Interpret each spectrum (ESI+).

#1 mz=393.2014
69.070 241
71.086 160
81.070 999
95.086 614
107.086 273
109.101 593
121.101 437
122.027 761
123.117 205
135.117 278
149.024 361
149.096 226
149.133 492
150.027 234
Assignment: By mass alone: 149.133 C11H17+, 149.096 C10H13O+, 135.117 C10H15+, 123.117 C9H15+, 121.101 C9H13+, 109.101 C8H13+, 107.086 C8H11+, 95.086 C7H11+, 81.070 C6H9+, 71.086 C5H11+, 69.070 C5H9+. No confident formula. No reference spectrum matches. Observed at 5.3 min.

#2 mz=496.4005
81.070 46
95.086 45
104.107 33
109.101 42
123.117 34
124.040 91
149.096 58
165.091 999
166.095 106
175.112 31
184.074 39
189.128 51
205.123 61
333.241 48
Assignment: Likely formula C29H50O5 ([M+NH4]+, ion C29H54NO5+). Class: Prenol lipids. Observed at 5.3 min.
Peaks:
- 81.070 C6H9+
- 95.086 C7H11+
- 109.101 C8H13+
- 149.096 C10H13O+
- 165.091 C10H13O2+
- 189.128 C13H17O+
- 205.123 C13H17O2+
Ranked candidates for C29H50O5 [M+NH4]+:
- Cc1c(C)c2c(c(C)c1O)CCC(C)(CCCC(C)CCCC(C)(O)CCC(O)C(C)(C)O)O2 28%
- Cc1c(C)c2c(c(C)c1O)CCC(C)(CCCC(CO)CCCC(CO)CCCC(C)CO)O2 6%
- CCC(O)C(O)CCC(C)(O)CCCC(C)CCCC1(C)CCc2c(C)c(O)c(C)c(C)c2O1 5%
- other 61%

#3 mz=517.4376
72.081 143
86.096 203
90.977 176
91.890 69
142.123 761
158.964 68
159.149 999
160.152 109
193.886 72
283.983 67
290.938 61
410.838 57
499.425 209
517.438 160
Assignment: Likely formula C32H56N2O3 ([M+H]+, ion C32H57N2O3+). Class: Steroids and steroid derivatives. Observed at 5.4 min.
Peaks:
- 72.081 C4H10N+
- 86.096 C5H12N+
- 142.123 C8H16NO+
- 159.149 C8H19N2O+
- 499.425 C32H55N2O2+
- 517.438 C32H57N2O3+ (precursor)
Ranked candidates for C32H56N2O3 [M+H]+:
- CCC(=O)NCCCCCNC(=O)CCC(C)C1CCC2C3CCC4CC(O)CCC4(C)C3CCC12C (in silico) 14%
- COC1CCC2(C)C(CCC3C2CCC2(C)C(C(C)CCC(=O)NCCCCCNC(C)=O)CCC32)C1 (in silico) 3%
- other 83%

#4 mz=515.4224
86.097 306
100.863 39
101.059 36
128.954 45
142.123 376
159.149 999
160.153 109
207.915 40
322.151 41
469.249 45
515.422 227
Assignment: By mass alone: 159.149 C8H19N2O+, 142.123 C8H16NO+, 86.097 C5H12N+. Commonly read as 86.097 (leucine or isoleucine immonium), though other structures fit. Candidate ion formulas, none certain: C32H55N2O3+ 0.41. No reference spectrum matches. Observed at 5.4 min.

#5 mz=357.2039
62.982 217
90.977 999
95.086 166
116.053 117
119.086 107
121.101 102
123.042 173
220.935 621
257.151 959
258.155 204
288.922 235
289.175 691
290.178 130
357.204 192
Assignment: Likely formula C20H30O4 ([M+Na]+, ion C20H30NaO4+). Some main peaks are unassigned, so the spectrum may be mixed. Observed at 5.5 min.

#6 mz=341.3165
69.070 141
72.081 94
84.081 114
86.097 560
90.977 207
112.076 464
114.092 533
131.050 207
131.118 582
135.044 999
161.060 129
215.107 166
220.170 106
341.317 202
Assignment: Likely formula C20H40N2O2 ([M+H]+, ion C20H41N2O2+). A better scan would help confirm this. Observed at 5.5 min.
Peaks:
- 69.070 C5H9+
- 72.081 C4H10N+
- 84.081 C5H10N+
- 86.097 C5H12N+
- 112.076 C6H10NO+
- 114.092 C6H12NO+
- 131.118 C6H15N2O+
- 341.317 C20H41N2O2+ (precursor)
Ranked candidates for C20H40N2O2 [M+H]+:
- CCCCCCCCCCCC(=O)NCCCCCNC(=O)CC (in silico) 11%
- other 89%

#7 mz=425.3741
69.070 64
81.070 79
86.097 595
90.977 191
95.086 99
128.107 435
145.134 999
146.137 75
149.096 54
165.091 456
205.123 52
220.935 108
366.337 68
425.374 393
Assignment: Likely formula C25H48N2O3 ([M+H]+, ion C25H49N2O3+). Observed at 5.5 min.
Peaks:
- 69.070 C5H9+
- 81.070 C6H9+
- 86.097 C5H12N+
- 95.086 C7H11+
- 128.107 C7H14NO+
- 145.134 C7H17N2O+
- 149.096 C10H13O+
- 165.091 C10H13O2+
- 205.123 C13H17O2+
- 366.337 C23H44NO2+
- 425.374 C25H49N2O3+ (precursor)

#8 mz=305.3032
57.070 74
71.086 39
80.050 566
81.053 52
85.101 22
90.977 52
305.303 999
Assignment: [M]+ of C21H38N; probably Cetylpyridinium, CCCCCCCCCCCCCCCC[n+]1ccccc1 or a near isomer. Class: Pyridines and derivatives. What was isolated is the M+1 isotope of that ion. Observed at 5.6 min.

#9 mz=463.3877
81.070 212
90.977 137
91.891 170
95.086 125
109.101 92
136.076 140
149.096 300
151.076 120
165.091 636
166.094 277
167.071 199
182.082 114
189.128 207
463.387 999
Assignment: Likely formula C26H52N2O3 ([M+Na]+, ion C26H52N2NaO3+). This ion alone may not settle the call. Observed at 5.6 min.
Peaks:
- 81.070 C6H9+
- 95.086 C7H11+
- 109.101 C8H13+
- 136.076 C8H10NO+
- 149.096 C10H13O+
- 151.076 C9H11O2+
- 165.091 C10H13O2+
- 167.071 C9H11O3+
- 189.128 C13H17O+
- 463.387 C26H52N2NaO3+ (precursor)

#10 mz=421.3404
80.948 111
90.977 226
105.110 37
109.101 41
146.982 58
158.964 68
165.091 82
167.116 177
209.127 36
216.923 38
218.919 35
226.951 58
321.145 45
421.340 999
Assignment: Ion formula C23H46N2NaO3+; adduct and structure open. This ion alone may not settle the call. Observed at 5.6 min.

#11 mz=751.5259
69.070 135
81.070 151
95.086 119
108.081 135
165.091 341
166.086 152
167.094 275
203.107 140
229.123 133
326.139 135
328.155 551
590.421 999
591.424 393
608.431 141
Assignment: By mass alone: 108.081 C7H10N+, 95.086 C7H11+, 81.070 C6H9+, 69.070 C5H9+. Candidate ion formulas, none certain: C38H76N2O10P+ 0.22. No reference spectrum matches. Observed at 6.1 min.

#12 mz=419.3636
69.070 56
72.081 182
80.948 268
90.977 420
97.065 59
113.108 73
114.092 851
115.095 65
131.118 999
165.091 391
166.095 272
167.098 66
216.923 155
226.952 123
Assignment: Likely formula C26H46N2O2 ([M+H]+, ion C26H47N2O2+). Observed at 6.1 min.
Peaks:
- 69.070 C5H9+
- 72.081 C4H10N+
- 97.065 C6H9O+
- 113.108 C6H13N2+
- 114.092 C6H12NO+
- 131.118 C6H15N2O+
- 165.091 C10H13O2+

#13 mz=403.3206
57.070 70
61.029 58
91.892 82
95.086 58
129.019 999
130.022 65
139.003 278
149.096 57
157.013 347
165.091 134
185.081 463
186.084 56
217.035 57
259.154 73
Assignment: Ion formula C26H43O3+; adduct and structure open. A better scan would help confirm this. Some main peaks are unassigned, so the spectrum may be mixed. Observed at 6.2 min.

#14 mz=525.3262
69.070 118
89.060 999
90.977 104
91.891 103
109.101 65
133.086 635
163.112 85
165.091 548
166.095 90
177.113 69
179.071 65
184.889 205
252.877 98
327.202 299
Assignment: By mass alone: 163.112 C11H15O+, 133.086 C6H13O3+, 109.101 C8H13+, 89.060 C4H9O2+, 69.070 C5H9+. Commonly read as 133.086 (polyethylene glycol unit), 89.060 (polyethylene glycol unit), though other structures fit. Candidate ion formulas, none certain: C25H49O11+ 0.10. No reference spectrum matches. Observed at 6.4 min.

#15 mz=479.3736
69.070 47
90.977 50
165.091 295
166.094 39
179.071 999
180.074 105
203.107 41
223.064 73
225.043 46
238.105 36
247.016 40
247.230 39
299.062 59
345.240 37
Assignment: Best ion formula, uncertain: C29H51O5+. Observed at 6.5 min.
Peaks:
- 69.070 C5H9+
- 165.091 C10H13O2+
- 179.071 C10H11O3+
- 203.107 C13H15O2+

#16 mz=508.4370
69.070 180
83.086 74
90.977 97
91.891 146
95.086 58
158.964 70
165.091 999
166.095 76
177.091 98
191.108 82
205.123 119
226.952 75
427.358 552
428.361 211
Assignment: Best ion formula, uncertain: C31H58NO4+. The call may need more than this one scan. Observed at 6.8 min.
Peaks:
- 69.070 C5H9+
- 83.086 C6H11+
- 95.086 C7H11+
- 165.091 C10H13O2+
- 177.091 C11H13O2+
- 191.108 C12H15O2+
- 205.123 C13H17O2+
- 427.358 C29H47O2+

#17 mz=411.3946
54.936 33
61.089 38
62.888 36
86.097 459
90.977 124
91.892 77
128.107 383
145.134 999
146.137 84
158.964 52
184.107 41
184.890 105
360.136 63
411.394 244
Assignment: By mass alone: 145.134 C7H17N2O+, 128.107 C7H14NO+, 86.097 C5H12N+. Commonly read as 86.097 (leucine or isoleucine immonium), though other structures fit. Candidate ion formulas, none certain: C25H51N2O2+ 0.39. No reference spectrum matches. Observed at 6.9 min.

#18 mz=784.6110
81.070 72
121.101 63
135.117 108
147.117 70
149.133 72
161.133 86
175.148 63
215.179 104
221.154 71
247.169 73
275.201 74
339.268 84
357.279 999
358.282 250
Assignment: Best ion formula, uncertain: C48H82NO7+. Observed at 6.9 min.
Peaks:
- 81.070 C6H9+
- 121.101 C9H13+
- 135.117 C10H15+
- 147.117 C11H15+
- 149.133 C11H17+
- 161.133 C12H17+
- 175.148 C13H19+
- 215.179 C16H23+
- 221.154 C14H21O2+
- 247.169 C16H23O2+
- 275.201 C18H27O2+
- 339.268 C24H35O+
- 357.279 C24H37O2+
Ranked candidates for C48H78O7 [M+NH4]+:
- CC(CCC(=O)O)C1CCC2C3C(O)CC4CC(OC(=O)CCC(C)C5CCC6C7CCC8CC(O)CCC8(C)C7CC(O)C56C)CCC4(C)C3CCC12C 15%
- CC(CCC(=O)OC1CCC2(C)C(C1)CC(O)C1C2CCC2(C)C(C(C)CCC(=O)O)CCC12)C1CCC2C3C(O)CC4CC(O)CCC4(C)C3CCC12C 12%
- CC(CCC(=O)OC(=O)CCC(C)C1CCC2C3C(O)CC4CC(O)CCC4(C)C3CCC12C)C1CCC2C3C(O)CC4CC(O)CCC4(C)C3CCC12C 3%
- other 70%

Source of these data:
Sample origin: Homo sapiens
MS platform: Q Exactive
Study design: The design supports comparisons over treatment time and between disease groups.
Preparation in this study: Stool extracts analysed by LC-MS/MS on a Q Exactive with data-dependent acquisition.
Clinical group: Crohn's disease
Material: feces
Time: week 14
Title: Untargeted Metabolomics Samples UCSD
